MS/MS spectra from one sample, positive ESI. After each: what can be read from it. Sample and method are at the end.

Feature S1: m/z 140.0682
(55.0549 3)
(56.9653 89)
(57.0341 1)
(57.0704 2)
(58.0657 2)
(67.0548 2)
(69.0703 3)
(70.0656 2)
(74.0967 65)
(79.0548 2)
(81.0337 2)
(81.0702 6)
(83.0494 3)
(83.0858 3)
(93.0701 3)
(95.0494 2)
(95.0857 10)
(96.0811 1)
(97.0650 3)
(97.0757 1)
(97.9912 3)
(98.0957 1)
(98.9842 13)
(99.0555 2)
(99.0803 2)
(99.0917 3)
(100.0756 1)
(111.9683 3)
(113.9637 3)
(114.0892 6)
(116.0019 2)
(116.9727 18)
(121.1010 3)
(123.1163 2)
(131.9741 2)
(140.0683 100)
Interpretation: Tentative composition C5H11NNaO2+. This spectrum alone may not be enough to confirm it. Some main peaks are unassigned, so the spectrum may be mixed. Retention 195 s.

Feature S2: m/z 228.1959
(55.0547 7) = C4H7+
(67.0546 11) = C5H7+
(69.0702 9) = C5H9+
(71.0495 3)
(79.0545 2)
(81.0701 17) = C6H9+
(83.0857 16) = C6H11+
(85.0652 2)
(91.0542 2)
(93.0700 5) = C7H9+
(95.0856 39) = C7H11+
(97.0648 4)
(97.1012 12) = C7H13+
(99.0804 2)
(105.0699 3)
(107.0857 4)
(109.1013 25) = C8H13+
(111.0803 4) = C7H11O+
(111.1169 2)
(119.0857 7) = C9H11+
(121.1016 3)
(123.0806 2)
(123.1169 3)
(133.1013 9) = C10H13+ (loss of C3H13NO2)
(135.1171 3)
(137.0962 3)
(147.1169 4) = C11H15+ (loss of C2H11NO2)
(149.1325 3)
(151.1119 2)
(151.1484 5) = C11H19+ (loss of C2H7NO2)
(163.9403 2)
(175.1483 23) = C13H19+ (loss of 2 H2O + NH3)
(193.1589 10) = C13H21O+ (loss of H2O + NH3)
(211.1697 3)
(212.0656 100)
(228.1958 4) = C13H26NO2+ (precursor)
Interpretation: The ion is C13H26NO2+. Retention 194 s.

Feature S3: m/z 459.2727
(59.0495 2) = C3H7O+
(67.0547 3) = C5H7+
(81.0697 7) = C6H9+
(87.0441 3) = C4H7O2+
(89.0597 6)
(90.8966 2)
(95.0856 9) = C7H11+
(97.0648 2) = C6H9O+
(99.0443 3) = C5H7O2+
(105.0700 3) = C8H9+
(109.0649 4) = C7H9O+
(109.1011 9) = C8H13+
(111.0805 3) = C7H11O+
(119.0855 4) = C9H11+
(121.1016 4) = C9H13+
(123.0806 3) = C8H11O+
(133.0859 4)
(135.0804 3) = C9H11O+
(135.1167 3) = C10H15+
(137.0592 3) = C8H9O2+
(139.0737 2) = C6H12NaO2+
(147.1169 4) = C11H15+
(154.1278 2)
(167.1066 2) = C10H15O2+
(173.0964 3) = C12H13O+
(187.0369 12) = C9H8NaO3+
(187.1482 3) = C14H19+
(194.0929 3)
(250.0497 3)
(295.2249 31) = C16H32NaO3+
(326.1942 3)
(447.3447 2)
(459.2751 100) = C25H40NaO6+ (precursor)
Interpretation: Tentative composition C25H40NaO6+. A better scan would help confirm this. Retention 198 s.

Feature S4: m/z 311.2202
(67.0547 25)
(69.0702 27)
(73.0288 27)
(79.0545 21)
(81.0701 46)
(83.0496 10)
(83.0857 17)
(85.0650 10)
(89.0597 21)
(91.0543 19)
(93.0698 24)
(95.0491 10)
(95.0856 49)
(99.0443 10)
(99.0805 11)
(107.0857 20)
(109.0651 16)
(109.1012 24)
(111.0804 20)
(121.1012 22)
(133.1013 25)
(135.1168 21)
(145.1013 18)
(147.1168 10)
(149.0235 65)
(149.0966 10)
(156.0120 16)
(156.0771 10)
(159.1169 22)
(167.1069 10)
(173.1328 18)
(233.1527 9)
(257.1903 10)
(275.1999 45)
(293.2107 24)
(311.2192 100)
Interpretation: Neutral losses: H2O to 293.2107, 2 H2O to 275.1999. Low-mass fragments fit 147.1168 C11H15+, 135.1168 C10H15+, 133.1013 C10H13+, 121.1012 C9H13+, 109.1012 C8H13+, 109.0651 C7H9O+, 107.0857 C8H11+, 99.0443 C5H7O2+, 95.0856 C7H11+, 93.0698 C7H9+, 91.0543 C7H7+, 89.0597 C4H9O2+, 85.0650 C5H9O+, 83.0857 C6H11+, 83.0496 C5H7O+, 81.0701 C6H9+, 79.0545 C6H7+, 73.0288 C3H5O2+, 69.0702 C5H9+, 67.0547 C5H7+. No formula scored well. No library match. Retention 191 s.

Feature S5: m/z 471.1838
(73.0285 2) = C3H5O2+
(81.0700 5) = C6H9+
(89.0596 7) = C4H9O2+
(93.0699 2) = C7H9+
(95.0491 2) = C6H7O+
(95.0856 3) = C7H11+
(107.0857 6) = C8H11+
(109.1014 3) = C8H13+
(119.0855 2) = C9H11+
(121.0649 2) = C8H9O+
(121.1011 3) = C9H13+
(123.1169 1) = C9H15+
(133.1010 2) = C10H13+
(140.0681 2)
(145.1020 2) = C11H13+
(149.0969 2) = C10H13O+
(165.0910 2) = C10H13O2+
(173.1330 2) = C13H17+
(181.0480 10) = C7H10NaO4+
(195.0627 2) = C8H12NaO4+
(199.0572 2) = C7H12NaO5+
(201.1266 2) = C14H17O+
(209.0790 18) = C9H14NaO4+
(213.0736 3) = C8H14NaO5+
(253.1613 2)
(267.0840 9) = C11H16NaO6+
(271.0788 2) = C10H16NaO7+
(281.0991 18) = C12H18NaO6+
(285.0943 27) = C11H18NaO7+
(286.0985 2)
(295.1139 6) = C13H20NaO6+
(367.1367 29) = C16H24NaO8+
(368.1361 2)
(371.1329 12)
(447.3466 2)
(471.1837 100) = C20H32NaO11+ (precursor)
Interpretation: Tentative composition C20H32NaO11+. This ion alone may not settle the call. Retention 194 s.

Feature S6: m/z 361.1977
(67.0549 3)
(69.0338 100) = C4H5O+
(81.0703 4) = C6H9+
(83.0497 2)
(83.0867 2)
(85.0652 2)
(87.0446 5) = C4H7O2+
(91.0543 2)
(93.0705 3)
(95.0860 6) = C7H11+
(97.0653 2)
(99.0810 2)
(105.0705 2)
(107.0860 2)
(109.0655 3)
(109.1016 2)
(119.0858 2)
(121.1019 3)
(123.1172 3)
(125.0966 2)
(127.0763 2)
(135.1177 2)
(137.0968 2)
(147.1177 2)
(149.0972 3)
(153.0912 2)
(155.0703 31) = C8H11O3+
(157.1023 2)
(163.1120 2)
(171.1179 2)
(173.0823 2)
(185.1325 2)
(241.1078 3)
(259.1193 6)
(345.1565 8)
(361.2001 27) = C19H30NaO5+ (precursor)
Interpretation: Tentative composition C19H30NaO5+. Retention 197 s.

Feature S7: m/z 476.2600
(57.0338 2)
(69.0340 9) = C4H5O+
(69.0703 2)
(76.0066 2)
(81.0337 2)
(81.0701 4) = C6H9+
(83.0493 4)
(85.0290 3)
(89.0599 3)
(91.9889 2)
(93.0699 3)
(95.0857 2)
(99.0440 3)
(101.0705 2)
(105.0701 3)
(107.0856 27) = C8H11+
(109.0650 3)
(111.0444 3)
(119.0856 100) = C9H11+
(120.0894 3)
(121.1012 2)
(123.0805 2)
(129.0548 8) = C6H9O3+
(133.0652 15) = C9H9O+
(133.1012 3)
(135.0805 67) = C9H11O+
(136.0842 2)
(147.0650 3)
(147.0811 2)
(149.0963 2)
(151.0759 17) = C9H11O2+
(267.1380 2)
(279.1226 4)
(297.1332 3)
(431.2075 9) = C24H31O7+ (loss of C2H7N)
(447.3497 3)
Interpretation: Tentative composition C26H38NO7+. Retention 187 s.

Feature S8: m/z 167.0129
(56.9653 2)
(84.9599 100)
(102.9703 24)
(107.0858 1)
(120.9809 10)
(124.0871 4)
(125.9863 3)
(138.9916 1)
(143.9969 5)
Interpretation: Likely inorganic or metal-containing ion. Retention 198 s.

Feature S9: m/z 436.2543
(59.0498 26) = C3H7O+
(67.0547 14) = C5H7+
(69.0339 96) = C4H5O+
(71.0496 11) = C4H7O+
(79.0548 10) = C6H7+
(81.0700 63) = C6H9+
(83.0492 65) = C5H7O+
(85.0652 13) = C5H9O+
(87.0441 58) = C4H7O2+
(89.0597 11) = C4H9O2+
(93.0702 13) = C7H9+
(95.0855 53) = C7H11+
(97.0651 9) = C6H9O+
(99.0806 10) = C6H11O+
(101.0597 100) = C5H9O2+
(107.0859 15) = C8H11+
(109.0652 10) = C7H9O+
(109.1014 28) = C8H13+
(115.0758 10) = C6H11O2+
(119.0705 14) = C5H11O3+
(119.0857 13) = C9H11+
(121.1015 38) = C9H13+
(123.1163 45) = C9H15+
(133.1019 9) = C10H13+
(135.0807 9) = C9H11O+
(135.1168 23) = C10H15+
(145.1031 9)
(147.0441 75) = C9H7O2+
(153.0913 8) = C9H13O2+
(155.0708 26) = C8H11O3+
(169.0866 35) = C9H13O3+
(187.0970 30) = C9H15O4+
(219.1225 21) = C10H19O5+
(219.2104 9) = C16H27+
(255.2327 15) = C16H31O2+
(273.2437 10) = C16H33O3+
Interpretation: C20H38NO9+; most likely C20H34O9 as [M+NH4]+. No structure assigned. Retention 197 s.

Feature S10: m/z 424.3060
(62.0605 4) = C2H8NO+
(67.0546 1)
(81.0701 10) = C6H9+
(84.0808 3)
(95.0494 1)
(95.0856 3)
(102.0915 100) = C5H12NO+
(103.0948 2)
(107.0858 1)
(123.1170 20) = C9H15+
(128.1072 4)
(184.1696 3)
(302.1961 3)
(424.3063 28) = C24H42NO5+ (precursor)
Interpretation: C24H42NO5+; most likely C24H41NO5 as [M+H]+. No structure assigned. Retention 198 s.

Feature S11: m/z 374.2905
(57.0341 13) = C3H5O+
(67.0546 13) = C5H7+
(79.0544 17) = C6H7+
(81.0702 27) = C6H9+
(85.0649 16) = C5H9O+
(93.0700 28) = C7H9+
(95.0494 17) = C6H7O+
(95.0854 56) = C7H11+
(97.0649 19) = C6H9O+
(97.1012 13) = C7H13+
(107.0854 22) = C8H11+
(109.0649 27) = C7H9O+
(109.1015 26) = C8H13+
(111.0802 19) = C7H11O+
(113.0596 22) = C6H9O2+
(115.0396 13) = C5H7O3+
(119.0855 16) = C9H11+
(121.1011 15) = C9H13+
(123.0809 39) = C8H11O+
(123.1169 15) = C9H15+
(125.0962 25) = C8H13O+
(131.0855 14) = C10H11+
(133.1013 44) = C10H13+
(135.0807 20) = C9H11O+
(143.0861 16) = C11H11+
(147.1169 14) = C11H15+
(151.0759 16) = C9H11O2+
(151.1118 16) = C10H15O+
(153.0917 17) = C9H13O2+
(173.0966 14) = C12H13O+
(177.1269 13) = C12H17O+
(235.8622 17)
(275.1995 20) = C18H27O2+ (loss of C2H13NO3)
(293.2111 55) = C18H29O3+ (loss of C2H11NO2)
(311.2218 20) = C18H31O4+ (loss of C2H9NO)
(357.2062 100)
Interpretation: Tentative composition C20H40NO5+. Retention 189 s.

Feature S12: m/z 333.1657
(59.0499 20) = C3H7O+
(67.0549 21) = C5H7+
(69.0704 10) = C5H9+
(79.0544 52) = C6H7+
(81.0700 32) = C6H9+
(83.0497 9) = C5H7O+
(93.0705 25) = C7H9+
(95.0495 9) = C6H7O+
(95.0856 38) = C7H11+
(97.0285 100) = C5H5O2+
(97.1013 9) = C7H13+
(99.0445 18) = C5H7O2+
(107.0853 34) = C8H11+
(109.1012 40) = C8H13+
(111.0808 10) = C7H11O+
(119.0856 60) = C9H11+
(121.1011 41) = C9H13+
(123.0808 10) = C8H11O+
(123.1176 21) = C9H15+
(133.1022 25) = C10H13+
(135.1178 20) = C10H15+
(137.0968 33) = C9H13O+
(145.1017 10) = C11H13+
(147.0815 9) = C10H11O+
(147.1174 17) = C11H15+
(153.0918 21) = C9H13O2+
(159.1177 21) = C12H15+
(184.0968 40)
(189.1649 10) = C14H21+
(227.1452 21)
(268.1791 21)
(269.1897 35)
(287.2007 23)
(297.1860 11)
(315.1945 56)
(333.1676 38) = C17H26NaO5+ (precursor)
Interpretation: Tentative composition C17H26NaO5+. This ion alone may not settle the call. Retention 197 s.

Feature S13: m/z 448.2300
(59.0497 4) = C3H7O+
(69.0338 13) = C4H5O+
(81.0701 7) = C6H9+
(83.0492 5) = C5H7O+
(86.0966 4)
(87.0442 5) = C4H7O2+
(89.0598 8)
(93.0701 6) = C7H9+
(95.0490 6) = C6H7O+
(95.0856 6) = C7H11+
(99.0442 7) = C5H7O2+
(105.0700 4) = C8H9+
(107.0857 21) = C8H11+
(109.1015 4)
(111.0441 4)
(119.0857 100) = C9H11+
(121.1010 5) = C9H13+
(123.0799 6) = C8H11O+
(129.0547 7) = C6H9O3+
(131.0859 4) = C10H11+
(133.0650 14) = C9H9O+
(133.0861 4)
(135.0804 63) = C9H11O+
(139.0750 4)
(145.1014 6) = C11H13+
(147.0646 5) = C6H11O4+
(147.1171 5) = C11H15+
(149.0242 7) = C8H5O3+
(149.0599 8) = C9H9O2+
(151.0758 28) = C9H11O2+
(161.1337 4)
(206.8229 3)
(207.0650 5) = C11H11O4+
(379.1189 5)
(380.1200 4)
(385.1884 4)
Interpretation: C24H34NO7+; most likely C24H30O7 as [M+NH4]+. No structure assigned. Retention 188 s.

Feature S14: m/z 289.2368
(55.0548 35) = C4H7+
(57.0705 22) = C4H9+
(67.0546 21) = C5H7+
(69.0702 91) = C5H9+
(81.0700 80) = C6H9+
(83.0857 71) = C6H11+
(85.0649 19) = C5H9O+
(90.9768 11)
(93.0699 39) = C7H9+
(95.0857 91) = C7H11+
(97.0649 18) = C6H9O+
(97.1013 100) = C7H13+
(105.0700 23) = C8H9+
(107.0855 34) = C8H11+
(109.1013 47) = C8H13+
(111.0805 22) = C7H11O+
(111.1168 33) = C8H15+
(119.0859 41) = C9H11+
(121.1013 74) = C9H13+
(123.1170 21) = C9H15+
(125.0965 11) = C8H13O+
(133.1010 45) = C10H13+
(135.1169 75) = C10H15+
(137.1323 21) = C10H17+
(139.1119 11) = C9H15O+
(145.1013 11) = C11H13+
(147.1169 38) = C11H15+
(151.1124 24) = C10H15O+
(153.1275 11) = C10H17O+
(161.1329 43)
(165.0549 20)
(165.1278 20)
(175.1488 10) = C13H19+
(217.1954 85) = C16H25+ (loss of H8O4)
(235.2064 68) = C16H27O+ (loss of 3 H2O)
(253.2162 63) = C16H29O2+ (loss of 2 H2O)
Interpretation: C16H33O4+; most likely C16H32O4 as [M+H]+. No structure assigned. Class: Fatty Acyls. Retention 190 s.
Possible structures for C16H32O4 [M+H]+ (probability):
- 10,16-dihydroxyhexadecanoic acid, O=C(O)CCCCCCCCC(O)CCCCCCO (13%)
- 9,16-dihydroxy-palmitic acid, O=C(O)CCCCCCCC(O)CCCCCCCO (5%)
- 11,16-dihydroxyhexadecanoic acid, O=C(O)CCCCCCCCCC(O)CCCCCO (3%)
- not listed (79%)

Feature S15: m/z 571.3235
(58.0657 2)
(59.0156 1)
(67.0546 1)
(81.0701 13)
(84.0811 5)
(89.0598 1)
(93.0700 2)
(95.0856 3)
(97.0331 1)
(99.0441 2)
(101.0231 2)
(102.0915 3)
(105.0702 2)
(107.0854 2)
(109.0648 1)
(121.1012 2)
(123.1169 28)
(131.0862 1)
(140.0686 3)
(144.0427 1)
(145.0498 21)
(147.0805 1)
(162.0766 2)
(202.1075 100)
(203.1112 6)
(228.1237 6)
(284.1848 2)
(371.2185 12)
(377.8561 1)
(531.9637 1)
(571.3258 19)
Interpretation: Low-mass fragments fit 123.1169 C9H15+, 81.0701 C6H9+. No formula scored well. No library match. Retention 192 s.

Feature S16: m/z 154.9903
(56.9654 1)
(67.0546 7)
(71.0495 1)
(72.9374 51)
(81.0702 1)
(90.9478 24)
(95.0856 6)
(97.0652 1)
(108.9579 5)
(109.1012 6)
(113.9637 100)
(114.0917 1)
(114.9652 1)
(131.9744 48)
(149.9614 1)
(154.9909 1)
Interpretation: Likely inorganic or metal-containing ion. Retention 191 s.

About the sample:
Source given for the study: environmental samples
Mass spectrometer: Q Exactive
Preparation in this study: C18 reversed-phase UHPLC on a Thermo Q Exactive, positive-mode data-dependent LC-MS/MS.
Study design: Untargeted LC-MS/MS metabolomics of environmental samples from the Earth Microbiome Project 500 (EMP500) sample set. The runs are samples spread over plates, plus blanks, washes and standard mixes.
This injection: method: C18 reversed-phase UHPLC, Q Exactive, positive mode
Project: EMP 500 Metabolomics
